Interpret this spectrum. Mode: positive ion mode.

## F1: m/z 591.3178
strong [>20%]	104.0544 120.0811 [C8H10N+] 129.1016 197.1297 [C10H17N2O2+] 203.1224 229.1521 251.1381 279.1343 [C14H19N2O4+] 281.1477 288.1360 [C15H18N3O3+] 299.1580 [C9H23N4O7+] 309.1429 317.1700 [C14H25N2O6+] 327.1515 [C10H23N4O8+]
-> Best ion formula, uncertain: C26H47N4O11+. This scan alone may not settle the call. Observed at 3.5 min.

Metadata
Source: Mus musculus
Instrument: maXis 4G
Run details: treatment: vehicle; extract: methanol-water (7:3); material: caecum
Study: Bile acids gavage experiment
